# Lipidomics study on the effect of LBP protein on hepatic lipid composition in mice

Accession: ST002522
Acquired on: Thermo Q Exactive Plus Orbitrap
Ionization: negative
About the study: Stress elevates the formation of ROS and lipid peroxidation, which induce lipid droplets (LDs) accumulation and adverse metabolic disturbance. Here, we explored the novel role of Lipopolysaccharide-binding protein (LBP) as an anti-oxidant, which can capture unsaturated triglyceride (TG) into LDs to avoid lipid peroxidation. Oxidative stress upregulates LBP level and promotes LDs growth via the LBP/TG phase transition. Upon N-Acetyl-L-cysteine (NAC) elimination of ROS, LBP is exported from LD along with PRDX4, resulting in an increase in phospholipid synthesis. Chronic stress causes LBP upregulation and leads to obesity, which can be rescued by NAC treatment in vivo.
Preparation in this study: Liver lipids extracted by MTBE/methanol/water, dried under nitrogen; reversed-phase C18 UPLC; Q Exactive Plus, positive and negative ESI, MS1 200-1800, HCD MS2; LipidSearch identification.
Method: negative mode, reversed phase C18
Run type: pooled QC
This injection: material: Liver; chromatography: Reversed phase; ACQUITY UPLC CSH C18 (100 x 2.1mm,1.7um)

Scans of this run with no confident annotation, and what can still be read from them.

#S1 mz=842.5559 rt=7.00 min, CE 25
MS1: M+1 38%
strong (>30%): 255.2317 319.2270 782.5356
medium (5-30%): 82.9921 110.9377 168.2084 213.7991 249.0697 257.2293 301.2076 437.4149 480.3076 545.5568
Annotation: Probably PC 36:4;O, C44H80NO9P, as [M+HCOO]-.
Annotated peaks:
319.2270 C20H31O3-
437.4149 C32H53-
480.3076 C27H44O7-•
782.5356 C43H77NO9P-

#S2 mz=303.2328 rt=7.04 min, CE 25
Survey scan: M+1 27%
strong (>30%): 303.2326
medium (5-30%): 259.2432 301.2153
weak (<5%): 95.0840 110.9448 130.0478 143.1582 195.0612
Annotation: Likely formula C20H32O2 ([M-H]-, ion C20H31O2-).

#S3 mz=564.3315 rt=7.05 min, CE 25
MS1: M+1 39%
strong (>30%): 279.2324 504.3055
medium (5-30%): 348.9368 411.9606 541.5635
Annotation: Probably LPC 18:2, C26H50NO7P, as [M+HCOO]-.

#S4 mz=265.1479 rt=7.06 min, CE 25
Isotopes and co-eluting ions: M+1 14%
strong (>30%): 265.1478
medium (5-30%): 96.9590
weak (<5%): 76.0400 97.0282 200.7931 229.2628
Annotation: Reads as inorganic or metal-containing ion. A better scan would help confirm this.

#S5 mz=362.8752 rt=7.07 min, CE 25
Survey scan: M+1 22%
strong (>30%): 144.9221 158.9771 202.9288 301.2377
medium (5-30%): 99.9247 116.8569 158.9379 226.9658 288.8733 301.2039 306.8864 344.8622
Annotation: Reads as inorganic or metal-containing ion.

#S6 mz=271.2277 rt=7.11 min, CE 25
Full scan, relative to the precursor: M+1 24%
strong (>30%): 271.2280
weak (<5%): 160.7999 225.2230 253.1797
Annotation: Composition C16H31O3-; not identified further. A better scan would help confirm this.

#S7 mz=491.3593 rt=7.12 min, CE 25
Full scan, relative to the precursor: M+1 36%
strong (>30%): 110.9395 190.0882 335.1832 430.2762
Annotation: Tentative composition C26H51O8-. A better scan would help confirm this. Much of the strong signal is not assigned to this ion.

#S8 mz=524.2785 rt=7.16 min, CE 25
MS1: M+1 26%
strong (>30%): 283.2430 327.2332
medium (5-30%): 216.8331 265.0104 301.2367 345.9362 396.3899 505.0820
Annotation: Tentative composition C27H43NO7P-. Class: Glycerophospholipids.
Annotated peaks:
283.2430 C21H31-
327.2332 C22H31O2-

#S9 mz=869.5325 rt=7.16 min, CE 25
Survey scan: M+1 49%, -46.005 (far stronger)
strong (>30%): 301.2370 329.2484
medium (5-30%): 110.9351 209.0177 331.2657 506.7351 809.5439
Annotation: Composition C50H78O10P-; not identified further. A better scan would help confirm this.

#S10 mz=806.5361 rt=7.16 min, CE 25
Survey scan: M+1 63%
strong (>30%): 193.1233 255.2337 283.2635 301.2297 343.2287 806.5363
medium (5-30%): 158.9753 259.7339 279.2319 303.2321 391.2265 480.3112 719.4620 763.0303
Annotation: Probably PE 40:6;O, C45H78NO9P, as [M-H]-. A better scan would help confirm this.
Annotated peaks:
193.1233 C12H17O2-
255.2337 C16H31O2-
279.2319 C18H31O2-
283.2635 C18H35O2-
303.2321 C20H31O2-
391.2265 C26H31O3-
480.3112 C30H42NO4-
806.5363 precursor

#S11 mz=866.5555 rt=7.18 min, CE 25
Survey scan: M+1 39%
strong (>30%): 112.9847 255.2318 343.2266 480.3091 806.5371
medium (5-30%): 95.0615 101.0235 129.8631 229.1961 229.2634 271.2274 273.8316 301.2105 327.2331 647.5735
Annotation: Composition C47H81NO11P-; not identified further. Class: Glycerophospholipids.
Annotated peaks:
101.0235 C4H5O3-
229.1961 C17H25-
255.2318 C16H31O2-
271.2274 C16H31O3-
327.2331 C22H31O2-
343.2266 C22H31O3-
480.3091 C23H47NO7P-

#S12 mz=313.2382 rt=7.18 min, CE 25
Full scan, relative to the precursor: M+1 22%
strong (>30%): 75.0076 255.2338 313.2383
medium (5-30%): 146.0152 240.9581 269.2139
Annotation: Likely formula C18H34O4 ([M-H]-, ion C18H33O4-).

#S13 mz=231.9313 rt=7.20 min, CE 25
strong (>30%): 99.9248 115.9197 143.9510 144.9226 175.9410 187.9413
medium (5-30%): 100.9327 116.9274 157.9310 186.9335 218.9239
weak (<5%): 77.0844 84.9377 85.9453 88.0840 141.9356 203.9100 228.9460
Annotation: Reads as inorganic or metal-containing ion.

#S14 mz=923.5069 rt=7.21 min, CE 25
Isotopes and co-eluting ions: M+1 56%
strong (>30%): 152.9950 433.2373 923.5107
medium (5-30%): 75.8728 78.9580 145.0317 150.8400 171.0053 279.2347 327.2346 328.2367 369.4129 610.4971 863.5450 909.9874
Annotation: Tentative composition C45H81O15P2-. The call may need more than this one scan.
Annotated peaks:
78.9580 O3P-
152.9950 C3H6O5P-
171.0053 C3H8O6P-
433.2373 C28H33O4-
610.4971 C40H66O4-•
923.5107 precursor

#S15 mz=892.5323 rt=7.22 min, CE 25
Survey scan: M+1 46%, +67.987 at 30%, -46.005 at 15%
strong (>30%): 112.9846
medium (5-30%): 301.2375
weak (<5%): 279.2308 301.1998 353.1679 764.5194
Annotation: Tentative composition C46H80NNaO12P-. Another ion of the same compound would help confirm this.
Annotated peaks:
112.9846 C2H2NaO4-
279.2308 C16H32NaO2-
301.2375 C17H33O4-

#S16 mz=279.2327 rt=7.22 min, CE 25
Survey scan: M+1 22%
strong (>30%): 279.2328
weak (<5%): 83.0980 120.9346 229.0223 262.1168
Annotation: Composition C18H31O2-; not identified further. Possibly formed in the source.

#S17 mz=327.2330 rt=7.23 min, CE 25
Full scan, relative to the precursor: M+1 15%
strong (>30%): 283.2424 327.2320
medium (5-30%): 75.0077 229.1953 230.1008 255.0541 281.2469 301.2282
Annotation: Tentative composition C22H31O2-. Possibly formed in the source.
Annotated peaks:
229.1953 C17H25-
283.2424 C21H31-
327.2320 precursor

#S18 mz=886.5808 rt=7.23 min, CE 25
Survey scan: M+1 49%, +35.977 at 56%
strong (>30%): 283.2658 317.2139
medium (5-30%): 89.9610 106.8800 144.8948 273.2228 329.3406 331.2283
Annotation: Tentative composition C47H85NO12P-.

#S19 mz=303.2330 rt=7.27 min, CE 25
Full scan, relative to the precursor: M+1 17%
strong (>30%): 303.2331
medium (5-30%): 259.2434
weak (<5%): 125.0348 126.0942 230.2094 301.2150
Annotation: Composition C20H31O2-; not identified further. Possibly formed in the source.

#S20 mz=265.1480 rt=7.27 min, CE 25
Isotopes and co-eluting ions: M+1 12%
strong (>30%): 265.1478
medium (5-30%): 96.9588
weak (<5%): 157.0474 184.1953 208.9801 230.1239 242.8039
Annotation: Reads as inorganic or metal-containing ion. A better scan would help confirm this.

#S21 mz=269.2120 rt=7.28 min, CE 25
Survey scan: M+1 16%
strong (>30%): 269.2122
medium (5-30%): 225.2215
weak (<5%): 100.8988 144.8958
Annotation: Tentative composition C16H29O3-.
Annotated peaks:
225.2215 C15H29O-
269.2122 precursor

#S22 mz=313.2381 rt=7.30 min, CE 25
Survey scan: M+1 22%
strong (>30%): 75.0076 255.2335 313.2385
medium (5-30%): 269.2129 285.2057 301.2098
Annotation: Likely formula C18H34O4 ([M-H]-, ion C18H33O4-).

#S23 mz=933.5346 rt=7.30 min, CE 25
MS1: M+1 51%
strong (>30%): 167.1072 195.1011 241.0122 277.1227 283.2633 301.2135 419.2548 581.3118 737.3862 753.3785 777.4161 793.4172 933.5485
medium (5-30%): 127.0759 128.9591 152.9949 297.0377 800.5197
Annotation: Tentative composition C47H82O16P-.
Annotated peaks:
127.0759 C7H11O2-
152.9949 C3H6O5P-
167.1072 C10H15O2-
241.0122 C6H10O8P-
277.1227 C19H17O2-
283.2633 C18H35O2-
297.0377 C9H14O9P-
737.3862 C35H62O14P-
800.5197 C43H77O11P-•

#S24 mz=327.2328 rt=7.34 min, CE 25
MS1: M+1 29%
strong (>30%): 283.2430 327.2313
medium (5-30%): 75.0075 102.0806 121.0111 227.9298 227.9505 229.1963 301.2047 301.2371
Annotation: Likely formula C22H32O2 ([M-H]-, ion C22H31O2-). A better scan would help confirm this.
Annotated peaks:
229.1963 C17H25-
283.2430 C21H31-
327.2313 precursor

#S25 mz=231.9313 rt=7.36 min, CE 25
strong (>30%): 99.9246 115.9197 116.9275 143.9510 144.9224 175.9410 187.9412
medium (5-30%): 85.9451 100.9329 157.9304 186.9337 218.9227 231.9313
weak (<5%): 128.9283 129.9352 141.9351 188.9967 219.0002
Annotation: Reads as inorganic or metal-containing ion.
